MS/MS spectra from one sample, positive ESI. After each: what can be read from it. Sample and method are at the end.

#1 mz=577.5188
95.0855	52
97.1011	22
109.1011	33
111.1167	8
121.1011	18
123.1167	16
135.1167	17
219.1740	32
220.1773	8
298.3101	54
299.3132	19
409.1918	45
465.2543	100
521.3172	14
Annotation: Ion formula probably C37H69O4+. Retention time: 2138 s.

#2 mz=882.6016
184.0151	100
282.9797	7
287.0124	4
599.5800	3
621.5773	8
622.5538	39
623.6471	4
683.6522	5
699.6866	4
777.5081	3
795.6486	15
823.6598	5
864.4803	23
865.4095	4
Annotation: Tentatively the lipid PC 44:10 (C52H84NO8P, [M+H]+). This scan alone may not settle the call. Retention time: 2164 s.
Peak assignments: 184.0151 C7H7NO3P+

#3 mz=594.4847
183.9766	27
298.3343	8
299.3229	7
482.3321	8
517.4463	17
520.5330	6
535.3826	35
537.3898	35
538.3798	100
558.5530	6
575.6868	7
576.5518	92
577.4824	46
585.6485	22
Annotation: The ion is C32H69NO6P+. This scan alone may not settle the call. Some main peaks are unassigned, so the spectrum may be mixed. Retention time: 2169 s.

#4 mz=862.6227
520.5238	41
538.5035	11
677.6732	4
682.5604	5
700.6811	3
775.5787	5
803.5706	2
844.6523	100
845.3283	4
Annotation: Ion formula probably C46H88NO13+. This scan alone may not settle the call. Some main peaks are unassigned, so the spectrum may be mixed. Retention time: 2178 s.

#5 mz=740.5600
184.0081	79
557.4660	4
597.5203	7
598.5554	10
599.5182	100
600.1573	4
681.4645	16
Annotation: Tentatively the lipid PC O-34:4 (C42H78NO7P, [M+H]+). This scan alone may not settle the call. Retention time: 2181 s.
Peak assignments: 598.5554 C40H72NO2+

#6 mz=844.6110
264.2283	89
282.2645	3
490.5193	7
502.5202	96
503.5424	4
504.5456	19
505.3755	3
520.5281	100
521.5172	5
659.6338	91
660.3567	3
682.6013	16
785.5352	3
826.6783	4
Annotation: The ion is C46H86NO12+. This scan alone may not settle the call. Retention time: 2186 s.

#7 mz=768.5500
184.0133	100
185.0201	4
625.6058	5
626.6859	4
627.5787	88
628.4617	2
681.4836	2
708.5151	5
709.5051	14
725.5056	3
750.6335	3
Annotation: Ion formula probably C43H79NO8P+. This scan alone may not settle the call. Retention time: 2190 s.
Peak assignments: 709.5051 C40H72NO7P+•; 185.0201 C4H10O6P+

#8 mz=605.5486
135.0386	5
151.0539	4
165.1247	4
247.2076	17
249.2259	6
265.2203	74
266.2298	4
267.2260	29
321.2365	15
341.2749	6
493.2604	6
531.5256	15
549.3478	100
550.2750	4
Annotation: The ion is C39H73O4+. This scan alone may not settle the call. Some main peaks are unassigned, so the spectrum may be mixed. Retention time: 2198 s.

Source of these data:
Species: Homo sapiens
Mass spectrometer: LTQ Orbitrap Velos
Preparation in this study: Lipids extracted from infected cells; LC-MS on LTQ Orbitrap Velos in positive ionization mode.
Dose: MOI 5
Material: cells
Time: 48 h post-infection
Strain: 2B4
Method: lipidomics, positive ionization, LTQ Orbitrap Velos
Treatment: mock infection
Study: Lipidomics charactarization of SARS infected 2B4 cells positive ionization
Keywords: proteomics
Repository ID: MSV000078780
